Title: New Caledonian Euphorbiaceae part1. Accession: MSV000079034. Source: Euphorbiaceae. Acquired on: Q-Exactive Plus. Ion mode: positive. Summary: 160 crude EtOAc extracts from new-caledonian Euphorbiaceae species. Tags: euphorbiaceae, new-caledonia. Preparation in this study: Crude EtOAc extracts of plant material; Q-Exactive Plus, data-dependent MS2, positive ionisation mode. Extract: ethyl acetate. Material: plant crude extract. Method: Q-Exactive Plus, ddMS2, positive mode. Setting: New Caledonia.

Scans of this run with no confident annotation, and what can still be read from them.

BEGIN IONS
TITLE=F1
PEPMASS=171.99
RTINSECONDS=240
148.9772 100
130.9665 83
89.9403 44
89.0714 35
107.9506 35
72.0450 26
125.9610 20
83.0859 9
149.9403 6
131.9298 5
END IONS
Reads as inorganic or metal-containing ion.

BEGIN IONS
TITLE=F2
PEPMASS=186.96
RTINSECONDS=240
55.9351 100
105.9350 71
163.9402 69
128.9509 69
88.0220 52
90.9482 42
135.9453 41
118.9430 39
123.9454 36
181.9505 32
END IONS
Reads as inorganic or metal-containing ion.

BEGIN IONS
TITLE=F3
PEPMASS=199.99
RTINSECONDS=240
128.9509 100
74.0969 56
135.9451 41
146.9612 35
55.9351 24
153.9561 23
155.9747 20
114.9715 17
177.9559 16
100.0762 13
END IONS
Reads as iron adduct ion (FeC4H13O3Cl+).

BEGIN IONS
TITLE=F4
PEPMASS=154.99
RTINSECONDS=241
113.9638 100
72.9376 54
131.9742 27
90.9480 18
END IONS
Reads as inorganic or metal-containing ion.

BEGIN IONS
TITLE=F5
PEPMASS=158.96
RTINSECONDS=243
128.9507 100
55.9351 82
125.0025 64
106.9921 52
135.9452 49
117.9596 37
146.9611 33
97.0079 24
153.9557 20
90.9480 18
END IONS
Reads as inorganic or metal-containing ion.

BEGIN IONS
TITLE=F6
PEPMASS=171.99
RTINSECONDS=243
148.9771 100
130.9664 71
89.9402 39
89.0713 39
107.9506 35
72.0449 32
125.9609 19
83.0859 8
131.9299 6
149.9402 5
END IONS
Reads as inorganic or metal-containing ion.

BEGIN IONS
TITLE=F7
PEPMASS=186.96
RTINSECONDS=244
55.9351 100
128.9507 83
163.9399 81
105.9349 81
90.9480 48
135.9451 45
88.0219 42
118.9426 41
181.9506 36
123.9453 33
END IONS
Reads as inorganic or metal-containing ion.

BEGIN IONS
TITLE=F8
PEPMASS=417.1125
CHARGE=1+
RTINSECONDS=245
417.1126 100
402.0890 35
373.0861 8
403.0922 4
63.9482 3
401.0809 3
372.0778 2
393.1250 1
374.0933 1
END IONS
No formula scored well. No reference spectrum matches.

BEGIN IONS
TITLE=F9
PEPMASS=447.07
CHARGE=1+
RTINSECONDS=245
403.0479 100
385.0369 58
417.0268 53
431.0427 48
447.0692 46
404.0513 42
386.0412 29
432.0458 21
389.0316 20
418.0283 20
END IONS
Reads as iron adduct ion (FeC18H24O8Na+).

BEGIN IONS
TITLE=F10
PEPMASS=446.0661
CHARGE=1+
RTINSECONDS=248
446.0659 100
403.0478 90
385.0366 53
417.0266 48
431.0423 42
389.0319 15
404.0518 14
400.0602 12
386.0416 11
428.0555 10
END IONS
No formula scored well. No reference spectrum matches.

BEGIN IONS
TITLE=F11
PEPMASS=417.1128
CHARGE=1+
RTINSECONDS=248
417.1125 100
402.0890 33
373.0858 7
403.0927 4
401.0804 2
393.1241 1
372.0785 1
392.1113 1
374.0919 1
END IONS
No formula scored well. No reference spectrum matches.

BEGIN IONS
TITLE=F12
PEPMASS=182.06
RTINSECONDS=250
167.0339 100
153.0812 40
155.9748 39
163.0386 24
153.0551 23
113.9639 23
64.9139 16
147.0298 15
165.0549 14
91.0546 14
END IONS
Small ions: 91.0546 C7H7+. No formula scored well. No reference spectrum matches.

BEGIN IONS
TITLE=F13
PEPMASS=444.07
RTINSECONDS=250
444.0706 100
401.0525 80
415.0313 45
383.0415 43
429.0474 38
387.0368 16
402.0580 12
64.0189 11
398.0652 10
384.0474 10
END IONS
Small ions: 64.0189 C4H2N+. No formula scored well. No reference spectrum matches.

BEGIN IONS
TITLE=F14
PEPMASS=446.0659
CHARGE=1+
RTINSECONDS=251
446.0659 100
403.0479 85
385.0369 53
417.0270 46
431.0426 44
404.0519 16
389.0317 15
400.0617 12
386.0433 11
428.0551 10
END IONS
No formula scored well. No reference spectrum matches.

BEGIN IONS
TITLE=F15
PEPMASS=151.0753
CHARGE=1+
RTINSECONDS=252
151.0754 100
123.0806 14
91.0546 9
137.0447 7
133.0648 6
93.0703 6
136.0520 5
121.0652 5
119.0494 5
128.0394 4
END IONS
Small ions: 121.0652 C8H9O+, 93.0703 C7H9+, 91.0546 C7H7+. Commonly read as 91.0546 (benzyl or tropylium), though other structures fit. No formula scored well. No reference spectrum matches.

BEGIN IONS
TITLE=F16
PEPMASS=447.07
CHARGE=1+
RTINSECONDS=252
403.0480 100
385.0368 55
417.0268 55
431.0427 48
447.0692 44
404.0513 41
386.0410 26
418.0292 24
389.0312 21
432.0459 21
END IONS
Reads as iron adduct ion (FeC18H24O8Na+).

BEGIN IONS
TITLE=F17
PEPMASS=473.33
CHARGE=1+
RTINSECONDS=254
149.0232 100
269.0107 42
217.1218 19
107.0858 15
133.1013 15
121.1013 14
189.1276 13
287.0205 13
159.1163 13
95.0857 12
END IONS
Small ions: 159.1163 C12H15+, 107.0858 C8H11+, 95.0857 C7H11+. No formula scored well. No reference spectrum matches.

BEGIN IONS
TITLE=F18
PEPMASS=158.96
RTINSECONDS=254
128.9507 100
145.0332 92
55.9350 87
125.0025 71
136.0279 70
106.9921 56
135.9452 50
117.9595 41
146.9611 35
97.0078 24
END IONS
Reads as inorganic or metal-containing ion.

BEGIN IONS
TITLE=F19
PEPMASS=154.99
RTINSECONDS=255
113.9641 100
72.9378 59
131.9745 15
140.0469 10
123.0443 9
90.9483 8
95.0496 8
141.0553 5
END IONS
Reads as inorganic or metal-containing ion.

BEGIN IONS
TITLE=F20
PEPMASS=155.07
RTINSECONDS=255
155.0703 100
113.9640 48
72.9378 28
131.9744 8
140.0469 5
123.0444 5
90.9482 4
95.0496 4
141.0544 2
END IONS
Small ions: 123.0444 C7H7O2+, 95.0496 C6H7O+. No formula scored well. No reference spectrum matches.

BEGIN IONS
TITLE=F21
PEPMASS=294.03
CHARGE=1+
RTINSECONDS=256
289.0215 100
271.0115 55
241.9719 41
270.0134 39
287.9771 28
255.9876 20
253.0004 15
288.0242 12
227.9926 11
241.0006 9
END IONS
No formula scored well. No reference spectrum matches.

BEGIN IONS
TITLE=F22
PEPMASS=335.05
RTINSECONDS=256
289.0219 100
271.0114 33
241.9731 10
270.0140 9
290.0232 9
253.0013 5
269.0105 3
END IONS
Reads as metal adduct ion.

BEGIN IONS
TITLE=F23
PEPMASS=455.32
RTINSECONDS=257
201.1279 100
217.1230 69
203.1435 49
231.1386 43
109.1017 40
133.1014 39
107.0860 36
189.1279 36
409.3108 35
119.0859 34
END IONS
Small ions: 119.0859 C9H11+, 109.1017 C8H13+, 107.0860 C8H11+. No formula scored well. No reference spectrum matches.

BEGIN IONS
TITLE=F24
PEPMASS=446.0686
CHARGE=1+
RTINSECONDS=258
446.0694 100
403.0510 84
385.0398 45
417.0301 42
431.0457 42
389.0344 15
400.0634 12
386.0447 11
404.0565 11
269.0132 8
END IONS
No formula scored well. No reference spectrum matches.

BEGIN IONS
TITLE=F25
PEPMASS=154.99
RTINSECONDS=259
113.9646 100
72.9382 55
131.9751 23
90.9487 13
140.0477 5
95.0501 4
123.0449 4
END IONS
Reads as inorganic or metal-containing ion.

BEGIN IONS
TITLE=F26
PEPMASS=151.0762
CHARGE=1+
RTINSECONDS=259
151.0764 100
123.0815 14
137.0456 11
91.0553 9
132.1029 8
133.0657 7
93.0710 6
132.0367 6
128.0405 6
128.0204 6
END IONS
Small ions: 123.0815 C8H11O+. No formula scored well. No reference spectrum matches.

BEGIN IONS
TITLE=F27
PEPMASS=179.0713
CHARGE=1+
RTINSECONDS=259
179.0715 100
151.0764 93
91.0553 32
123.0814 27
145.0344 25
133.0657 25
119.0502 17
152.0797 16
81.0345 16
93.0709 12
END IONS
Small ions: 151.0764 C9H11O2+, 123.0814 C8H11O+, 93.0709 C7H9+, 91.0553 C7H7+. Commonly read as 91.0553 (benzyl or tropylium), though other structures fit. No formula scored well. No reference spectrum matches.

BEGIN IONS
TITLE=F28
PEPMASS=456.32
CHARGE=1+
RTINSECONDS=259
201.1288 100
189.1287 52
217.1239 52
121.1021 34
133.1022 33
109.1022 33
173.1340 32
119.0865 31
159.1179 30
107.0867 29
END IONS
Composition C29H43O4+; not identified further. The selected precursor is its M+1 isotope peak.

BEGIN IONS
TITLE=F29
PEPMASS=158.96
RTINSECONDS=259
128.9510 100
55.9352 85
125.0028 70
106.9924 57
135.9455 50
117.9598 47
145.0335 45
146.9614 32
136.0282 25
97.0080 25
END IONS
Reads as inorganic or metal-containing ion.

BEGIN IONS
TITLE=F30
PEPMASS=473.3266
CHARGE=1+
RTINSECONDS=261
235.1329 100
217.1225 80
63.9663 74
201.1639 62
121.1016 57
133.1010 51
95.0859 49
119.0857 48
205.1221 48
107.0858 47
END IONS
Small ions: 119.0857 C9H11+, 107.0858 C8H11+, 95.0859 C7H11+. No formula scored well. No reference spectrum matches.

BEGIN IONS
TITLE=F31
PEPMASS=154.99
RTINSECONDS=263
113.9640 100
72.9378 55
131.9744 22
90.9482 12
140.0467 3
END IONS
Reads as inorganic or metal-containing ion.

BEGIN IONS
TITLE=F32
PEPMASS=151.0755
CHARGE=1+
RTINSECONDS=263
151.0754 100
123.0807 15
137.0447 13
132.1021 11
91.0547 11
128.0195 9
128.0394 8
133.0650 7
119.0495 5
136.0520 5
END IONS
Small ions: 123.0807 C8H11O+, 91.0547 C7H7+. Commonly read as 91.0547 (benzyl or tropylium), though other structures fit. No formula scored well. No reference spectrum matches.

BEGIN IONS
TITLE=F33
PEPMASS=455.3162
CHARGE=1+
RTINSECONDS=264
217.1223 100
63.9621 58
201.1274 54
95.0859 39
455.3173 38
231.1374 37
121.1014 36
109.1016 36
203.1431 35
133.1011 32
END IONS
Small ions: 109.1016 C8H13+, 95.0859 C7H11+. No formula scored well. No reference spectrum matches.

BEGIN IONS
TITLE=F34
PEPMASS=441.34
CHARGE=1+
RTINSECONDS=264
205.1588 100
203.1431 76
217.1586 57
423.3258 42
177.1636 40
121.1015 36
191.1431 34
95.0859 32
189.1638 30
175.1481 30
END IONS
Small ions: 95.0859 C7H11+. No formula scored well. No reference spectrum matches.
